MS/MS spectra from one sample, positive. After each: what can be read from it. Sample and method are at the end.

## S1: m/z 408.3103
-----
80.948,8%
90.977,23%
107.085,5% = C8H11+
133.101,6% = C10H13+
149.133,4%
155.002,4%
159.117,5% = C12H15+
161.132,6% = C12H17+
220.935,9%
319.242,4%
337.252,6% = C24H33O+ loss of H9NO3
355.263,100% = C24H35O2+ loss of 2 H2O + NH3
356.269,8%
373.274,42% = C24H37O3+ loss of H2O + NH3
-----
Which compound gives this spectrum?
Tentatively 7alpha-hydroxy-3-oxo-5beta-cholan-24-oate, CC(CCC(=O)O)C1CCC2C3C(O)CC4CC(=O)CCC4(C)C3CCC12C or a related isomer (C24H38O4, [M+NH4]+). Class: Steroids and steroid derivatives. Confidence 0.57. Retention time: 332 s.
Structure candidates for C24H38O4 [M+NH4]+, most likely first: 25% 7alpha-hydroxy-3-oxo-5beta-cholan-24-oate, CC(CCC(=O)O)C1CCC2C3C(O)CC4CC(=O)CCC4(C)C3CCC12C; 25% Apocholic acid, CC(CCC(=O)O)C1CCC2=C3CCC4CC(O)CCC4(C)C3CC(O)C21C; 8% 3beta,6beta-Dihydroxychol-4-en-24-oic Acid, CC(CCC(=O)O)C1CCC2C3CC(O)C4=CC(O)CCC4(C)C3CCC12C; 42% other

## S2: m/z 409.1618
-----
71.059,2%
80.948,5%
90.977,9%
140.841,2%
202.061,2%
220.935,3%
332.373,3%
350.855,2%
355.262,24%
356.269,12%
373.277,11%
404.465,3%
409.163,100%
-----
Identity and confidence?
The ion is C22H26NaO6+. This ion alone may not settle the call. Retention time: 333 s.

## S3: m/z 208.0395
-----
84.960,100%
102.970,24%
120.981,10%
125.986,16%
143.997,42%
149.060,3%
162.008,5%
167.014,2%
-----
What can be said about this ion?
Probably not a sample metabolite as such: calcium adduct ion, CaC7H10N3O2+. Confidence 0.80. Retention time: 333 s.

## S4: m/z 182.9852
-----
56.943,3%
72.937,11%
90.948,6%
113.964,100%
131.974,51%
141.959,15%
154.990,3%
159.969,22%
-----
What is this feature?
Likely inorganic or metal-containing ion. Confidence 0.80. Retention time: 334 s.

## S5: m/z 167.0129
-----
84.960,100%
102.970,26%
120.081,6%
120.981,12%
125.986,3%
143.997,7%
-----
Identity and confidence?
Likely inorganic or metal-containing ion. Confidence 0.80. Retention time: 335 s.

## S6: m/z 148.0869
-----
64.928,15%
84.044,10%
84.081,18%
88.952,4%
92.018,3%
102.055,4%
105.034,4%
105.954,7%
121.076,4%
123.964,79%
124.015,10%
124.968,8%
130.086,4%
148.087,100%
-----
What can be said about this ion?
Tentative composition C8H10N3+. This scan alone may not settle the call. Retention time: 336 s.

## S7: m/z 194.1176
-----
58.066,17% = C3H8N+
89.060,2%
107.049,2% = C7H7O+ loss of C4H9NO
135.044,58% = C8H7O2+ loss of C3H9N
136.047,2%
194.118,100% = C11H16NO2+ precursor
-----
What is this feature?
Tentatively (4-carboxyphenyl)methyl-trimethylazanium, C[N+](C)(C)Cc1ccc(C(=O)O)cc1 (C11H16NO2, [M]+). Confidence 0.58. Retention time: 337 s.
Structure candidates for C11H16NO2 [M]+, most likely first: 58% (4-carboxyphenyl)methyl-trimethylazanium, C[N+](C)(C)Cc1ccc(C(=O)O)cc1; 6% (3-carboxyphenyl)methyl-trimethylazanium, C[N+](C)(C)Cc1cccc(C(=O)O)c1; 36% other

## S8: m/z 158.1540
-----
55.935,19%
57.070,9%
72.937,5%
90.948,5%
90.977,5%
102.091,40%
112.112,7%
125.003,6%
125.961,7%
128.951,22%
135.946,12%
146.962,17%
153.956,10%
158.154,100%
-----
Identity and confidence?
Likely formula C9H19NO ([M+H]+, ion C9H20NO+). Retention time: 337 s.

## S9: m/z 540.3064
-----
67.055,15% = C5H7+
81.070,9% = C6H9+
86.097,31% = C5H12N+
95.086,6% = C7H11+
104.107,7% = C5H14NO+
121.102,6% = C9H13+
146.982,100% = C2H5NaO4P+
184.074,14%
335.258,25% = C21H35O3+
357.241,5%
439.228,3%
481.234,28% = C23H39NaO7P+ loss of C3H9N
511.731,3%
540.307,12% = C26H48NNaO7P+ precursor
-----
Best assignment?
A weak lead: LPC 18:3, C26H48NO7P, [M+Na]+. Confidence 0.64. Retention time: 338 s.

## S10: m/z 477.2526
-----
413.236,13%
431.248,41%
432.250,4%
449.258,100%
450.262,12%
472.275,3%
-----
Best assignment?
Losses from the precursor: CO to 449.258, CH2O2 to 431.248. Ranked ion formulas (unconfirmed): C32H33N2O2+ (70% of fragment height); C24H37N4O4S+ (74% of fragment height). The first would be C32H32N2O2 as [M+H]+. If C32H33N2O2+: main product ions: 449.258 C31H33N2O+, 431.248 C31H31N2+. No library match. Retention time: 339 s.

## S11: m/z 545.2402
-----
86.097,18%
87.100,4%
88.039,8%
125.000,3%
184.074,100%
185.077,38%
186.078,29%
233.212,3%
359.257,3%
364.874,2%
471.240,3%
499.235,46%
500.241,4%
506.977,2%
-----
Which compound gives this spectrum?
Losses from the precursor: CH2O2 to 499.235. Low-mass fragments fit 88.039 C3H6NO2+, 86.097 C5H12N+. No confident formula. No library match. Retention time: 339 s.

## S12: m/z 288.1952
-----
57.034,100% = C3H5O+
90.977,91%
95.086,9% = C7H11+
125.096,50% = C8H13O+
146.096,36% = C10H12N+
149.133,20% = C11H17+
162.128,17% = C11H16N+
164.107,9% = C10H14NO+
167.143,22% = C11H19O+
200.144,86% = C14H18N+ loss of C4H8O2
218.154,54% = C14H20NO+ loss of C4H6O
220.935,24%
232.169,19% = C15H22NO+ loss of C3H4O
288.196,33% = C18H26NO2+ precursor
-----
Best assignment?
Tentative composition C18H26NO2+. This scan alone may not settle the call. Confidence 0.88. Retention time: 340 s.

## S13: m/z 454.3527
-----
95.086,4%
213.164,4%
227.144,4% = C16H19O+
312.263,6%
319.242,7%
337.251,11%
338.256,4%
339.259,4%
369.279,100% = C25H37O2+ loss of CH11NO3
370.282,44%
371.284,6%
387.289,43% = C25H39O3+ loss of CH9NO2
388.293,19%
454.354,36% = C26H48NO5+ precursor
-----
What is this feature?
Likely formula C26H44O5 ([M+NH4]+, ion C26H48NO5+). Class: Steroids and steroid derivatives. Confidence 0.81. Retention time: 340 s.
Structure candidates for C26H44O5 [M+NH4]+, most likely first: 21% COC(=O)CCC(C)C1CCC2C3C(OC)CC4CC(O)CCC4(C)C3CC(O)C12C; 19% COC(=O)CCC(C)C1CCC2C3C(O)CC4CC(O)CCC4(C)C3CC(OC)C12C; 12% COC(=O)CCC(C)C1CCC2C3C(O)CC4CC(OC)CCC4(C)C3CC(O)C12C; 48% other

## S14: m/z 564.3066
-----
79.055,7% = C6H7+
81.070,6% = C6H9+
86.097,40% = C5H12N+
91.054,7% = C7H7+
93.070,7% = C7H9+
95.086,6% = C7H11+
140.068,44% = C5H11NNaO2+
141.072,9%
146.982,100% = C2H5NaO4P+
359.258,7% = C23H35O3+
381.240,21%
395.331,8%
505.233,37% = C25H39NaO7P+ loss of C3H9N
564.305,8% = C28H48NNaO7P+ precursor
-----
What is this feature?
Probably LPC 20:5, C28H48NO7P, as [M+Na]+. Confidence 0.79. Retention time: 340 s.

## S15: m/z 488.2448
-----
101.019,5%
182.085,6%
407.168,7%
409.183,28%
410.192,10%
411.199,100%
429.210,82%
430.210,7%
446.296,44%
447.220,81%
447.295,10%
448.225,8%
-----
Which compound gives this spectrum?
No confident formula. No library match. Retention time: 341 s.
